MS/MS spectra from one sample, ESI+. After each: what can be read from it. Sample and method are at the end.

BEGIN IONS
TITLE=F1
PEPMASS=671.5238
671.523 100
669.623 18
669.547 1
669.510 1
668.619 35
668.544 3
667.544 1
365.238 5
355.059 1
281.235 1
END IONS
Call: Reads as inorganic or metal-containing ion. Eluted at 10.0 min.

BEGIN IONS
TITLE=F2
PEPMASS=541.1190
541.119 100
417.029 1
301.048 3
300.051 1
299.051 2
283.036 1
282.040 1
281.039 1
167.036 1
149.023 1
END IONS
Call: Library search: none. Tentative formulas, best first: C17H26N4O14P+ (100% of fragment height). Eluted at 9.5 min.

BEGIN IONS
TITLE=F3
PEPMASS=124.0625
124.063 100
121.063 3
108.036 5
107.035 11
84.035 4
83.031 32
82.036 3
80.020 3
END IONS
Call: Best ion formula, uncertain: C4H6N5+. May be an in-source fragment. Eluted at 12.2 min.

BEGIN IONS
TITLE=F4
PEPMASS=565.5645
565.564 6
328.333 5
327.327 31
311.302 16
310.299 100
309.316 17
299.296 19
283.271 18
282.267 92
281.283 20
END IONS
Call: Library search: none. Tentative formulas, best first: C36H73N2O2+ (87% of fragment height). Eluted at 11.3 min.

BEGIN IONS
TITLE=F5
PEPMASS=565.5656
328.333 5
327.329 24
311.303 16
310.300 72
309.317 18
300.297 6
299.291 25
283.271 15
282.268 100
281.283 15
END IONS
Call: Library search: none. Tentative formulas, best first: C36H73N2O2+ (73% of fragment height). Eluted at 11.4 min.

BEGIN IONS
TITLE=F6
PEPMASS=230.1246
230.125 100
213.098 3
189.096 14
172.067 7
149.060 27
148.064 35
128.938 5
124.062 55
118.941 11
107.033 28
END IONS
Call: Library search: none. No formula scored well. Eluted at 12.3 min.

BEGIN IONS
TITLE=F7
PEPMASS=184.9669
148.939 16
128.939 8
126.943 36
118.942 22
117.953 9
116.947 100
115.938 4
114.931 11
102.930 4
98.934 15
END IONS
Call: Reads as inorganic or metal-containing ion. Eluted at 12.3 min.

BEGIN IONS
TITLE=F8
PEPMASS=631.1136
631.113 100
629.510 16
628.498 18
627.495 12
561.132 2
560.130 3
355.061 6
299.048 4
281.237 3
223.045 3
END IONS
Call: Reads as inorganic or metal-containing ion. A better scan would help confirm this. Eluted at 10.0 min.

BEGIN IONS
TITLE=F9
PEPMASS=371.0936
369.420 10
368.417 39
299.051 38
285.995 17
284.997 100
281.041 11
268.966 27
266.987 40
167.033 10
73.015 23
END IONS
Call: Likely iron adduct ion: FeC14H23N2O6+. A better scan would help confirm this. Eluted at 8.6 min.

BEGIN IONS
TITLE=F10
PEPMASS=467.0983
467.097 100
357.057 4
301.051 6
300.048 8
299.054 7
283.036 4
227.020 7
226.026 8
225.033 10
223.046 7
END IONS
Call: Reads as inorganic or metal-containing ion. A better scan would help confirm this. Eluted at 8.9 min.

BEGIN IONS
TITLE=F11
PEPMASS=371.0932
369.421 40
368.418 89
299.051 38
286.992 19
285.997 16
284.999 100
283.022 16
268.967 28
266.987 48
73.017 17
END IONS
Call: Likely iron adduct ion: FeC14H23N2O6+. A better scan would help confirm this. Eluted at 8.7 min.

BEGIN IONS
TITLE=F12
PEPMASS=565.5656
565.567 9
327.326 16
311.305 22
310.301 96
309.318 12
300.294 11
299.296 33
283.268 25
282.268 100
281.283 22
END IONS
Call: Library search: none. Tentative formulas, best first: C36H73N2O2+ (76% of fragment height). Eluted at 11.4 min.

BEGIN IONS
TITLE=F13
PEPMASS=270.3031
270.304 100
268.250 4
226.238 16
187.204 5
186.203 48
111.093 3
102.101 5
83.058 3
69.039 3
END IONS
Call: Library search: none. No formula scored well. Eluted at 10.4 min.

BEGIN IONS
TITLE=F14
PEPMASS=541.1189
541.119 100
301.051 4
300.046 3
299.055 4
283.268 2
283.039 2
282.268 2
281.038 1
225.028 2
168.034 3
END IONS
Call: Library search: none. Tentative formulas, best first: C17H26N4O14P+ (83% of fragment height). Eluted at 9.5 min.

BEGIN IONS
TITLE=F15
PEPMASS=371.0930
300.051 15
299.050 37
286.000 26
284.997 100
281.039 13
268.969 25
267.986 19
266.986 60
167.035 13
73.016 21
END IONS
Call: Likely iron adduct ion: FeC14H23N2O6+. A better scan would help confirm this. Eluted at 8.7 min.

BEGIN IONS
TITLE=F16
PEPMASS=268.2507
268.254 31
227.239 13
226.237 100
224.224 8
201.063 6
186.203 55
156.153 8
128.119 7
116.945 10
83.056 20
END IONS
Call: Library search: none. No formula scored well. Losses from the precursor: C2H2O to 226.237. Eluted at 12.3 min.

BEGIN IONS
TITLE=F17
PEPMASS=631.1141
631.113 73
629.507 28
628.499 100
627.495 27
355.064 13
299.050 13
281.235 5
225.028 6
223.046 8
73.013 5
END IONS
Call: Reads as inorganic or metal-containing ion. A better scan would help confirm this. Eluted at 10.0 min.

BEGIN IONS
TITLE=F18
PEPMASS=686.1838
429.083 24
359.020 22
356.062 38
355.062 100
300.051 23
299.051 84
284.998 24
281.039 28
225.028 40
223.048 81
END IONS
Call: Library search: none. Tentative formulas, best first: C29H37NO16P+ (100% of fragment height). Eluted at 9.1 min.

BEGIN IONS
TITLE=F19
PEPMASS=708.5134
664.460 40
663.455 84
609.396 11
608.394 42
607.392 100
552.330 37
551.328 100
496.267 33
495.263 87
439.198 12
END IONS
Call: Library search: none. Tentative formulas, best first: C37H75NO9P+ (92% of fragment height). Losses from the precursor: C2H7N to 663.455. Eluted at 10.1 min.

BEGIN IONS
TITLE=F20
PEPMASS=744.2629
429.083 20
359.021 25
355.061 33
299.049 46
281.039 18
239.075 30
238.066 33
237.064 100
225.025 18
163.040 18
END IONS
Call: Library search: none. Tentative formulas, best first: C29H46NO21+ (96% of fragment height). Eluted at 9.2 min.

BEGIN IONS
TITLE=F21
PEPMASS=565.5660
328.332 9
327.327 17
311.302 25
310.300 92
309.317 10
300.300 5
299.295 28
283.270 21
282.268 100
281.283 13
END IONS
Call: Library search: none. Tentative formulas, best first: C36H73N2O2+ (82% of fragment height). Eluted at 11.3 min.

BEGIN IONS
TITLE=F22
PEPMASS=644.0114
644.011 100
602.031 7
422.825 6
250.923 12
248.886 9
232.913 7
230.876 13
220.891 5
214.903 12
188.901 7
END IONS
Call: Reads as inorganic or metal-containing ion. A better scan would help confirm this. Eluted at 12.4 min.

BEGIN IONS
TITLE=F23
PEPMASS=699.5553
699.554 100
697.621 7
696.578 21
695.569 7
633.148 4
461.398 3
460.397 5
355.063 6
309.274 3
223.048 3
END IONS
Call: Reads as inorganic or metal-containing ion. A better scan would help confirm this. Eluted at 10.6 min.

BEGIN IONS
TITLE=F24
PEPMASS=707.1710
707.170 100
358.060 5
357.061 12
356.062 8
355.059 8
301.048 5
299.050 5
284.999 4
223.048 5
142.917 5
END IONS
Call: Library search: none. No formula scored well. Eluted at 9.0 min.

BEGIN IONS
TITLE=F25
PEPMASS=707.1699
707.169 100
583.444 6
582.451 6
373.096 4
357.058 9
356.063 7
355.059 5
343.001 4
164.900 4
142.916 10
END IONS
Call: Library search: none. No formula scored well. Eluted at 8.9 min.

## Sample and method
Organism or sample type: Cyanobacteria
Instrument: maXis
Preparation in this study: Extracts and SPE fractions; UltiMate 3000 UPLC, Kinetex 1.7 um C18 column (50x2.1 mm), maXis Impact HD Q-TOF with ESI, Bruker.
Method: C18 reversed phase, ESI, maXis Q-TOF
Study: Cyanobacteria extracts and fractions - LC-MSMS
Keywords: Cyanobacteria
